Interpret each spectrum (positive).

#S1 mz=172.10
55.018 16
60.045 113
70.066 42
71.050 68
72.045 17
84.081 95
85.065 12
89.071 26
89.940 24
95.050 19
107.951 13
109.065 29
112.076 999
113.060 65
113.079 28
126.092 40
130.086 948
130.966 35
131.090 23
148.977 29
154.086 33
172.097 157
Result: Unassigned. Retention time: 0.9 min.

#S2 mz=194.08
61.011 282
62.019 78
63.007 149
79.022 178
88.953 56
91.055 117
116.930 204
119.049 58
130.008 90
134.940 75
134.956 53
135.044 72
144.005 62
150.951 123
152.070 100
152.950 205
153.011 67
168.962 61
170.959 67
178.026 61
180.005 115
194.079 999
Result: Not annotated. Retention time: 0.9 min.

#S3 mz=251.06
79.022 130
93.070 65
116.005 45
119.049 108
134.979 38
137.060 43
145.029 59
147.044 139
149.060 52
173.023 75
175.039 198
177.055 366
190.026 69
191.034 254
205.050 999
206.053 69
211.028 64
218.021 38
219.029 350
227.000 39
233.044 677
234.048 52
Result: Likely metal adduct ion. Confidence 0.74. Retention time: 0.9 min.

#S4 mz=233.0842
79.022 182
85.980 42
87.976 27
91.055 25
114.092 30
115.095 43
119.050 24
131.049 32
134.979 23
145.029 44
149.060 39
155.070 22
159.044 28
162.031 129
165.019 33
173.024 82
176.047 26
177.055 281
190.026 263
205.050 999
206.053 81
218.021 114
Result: Likely metal adduct ion. Confidence 0.51. Retention time: 1.0 min.

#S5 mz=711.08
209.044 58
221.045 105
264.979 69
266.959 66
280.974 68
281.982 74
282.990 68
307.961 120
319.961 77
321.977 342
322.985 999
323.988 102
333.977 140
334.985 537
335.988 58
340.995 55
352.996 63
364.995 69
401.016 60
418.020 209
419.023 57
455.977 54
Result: No annotation. Retention time: 1.0 min.

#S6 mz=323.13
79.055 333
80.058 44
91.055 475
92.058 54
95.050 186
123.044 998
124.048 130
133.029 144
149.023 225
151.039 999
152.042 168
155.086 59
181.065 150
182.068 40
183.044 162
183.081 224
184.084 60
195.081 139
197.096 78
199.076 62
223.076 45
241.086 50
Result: Likely formula C16H16O6 ([M+NH4]+, ion C16H20NO6+). What was isolated is the M+1 isotope of that ion. Confidence 0.70. Retention time: 1.0 min.

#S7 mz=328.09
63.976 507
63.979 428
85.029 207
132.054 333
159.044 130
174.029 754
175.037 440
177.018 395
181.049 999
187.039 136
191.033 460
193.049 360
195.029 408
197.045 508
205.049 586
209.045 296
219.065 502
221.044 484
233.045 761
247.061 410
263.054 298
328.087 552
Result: Not annotated. Retention time: 1.2 min.

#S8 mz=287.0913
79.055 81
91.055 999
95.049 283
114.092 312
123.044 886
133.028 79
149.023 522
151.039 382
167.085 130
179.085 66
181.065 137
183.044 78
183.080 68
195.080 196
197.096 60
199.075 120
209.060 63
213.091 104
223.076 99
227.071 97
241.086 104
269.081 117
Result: Fragments with one fitting formula: 79.055 C6H7+. Retention time: 1.2 min.

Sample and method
Organism: Euphorbiaceae
Instrument: Q-Exactive Plus
Study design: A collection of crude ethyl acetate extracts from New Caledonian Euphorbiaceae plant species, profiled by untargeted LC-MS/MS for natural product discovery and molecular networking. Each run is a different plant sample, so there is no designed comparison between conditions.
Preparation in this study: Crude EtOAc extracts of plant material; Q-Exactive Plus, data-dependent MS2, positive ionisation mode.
Sample metadata: setting: New Caledonia; extract: ethyl acetate; method: Q-Exactive Plus, ddMS2, positive mode; material: plant crude extract
Project: New Caledonian Euphorbiaceae part1
Tags: euphorbiaceae, new-caledonia
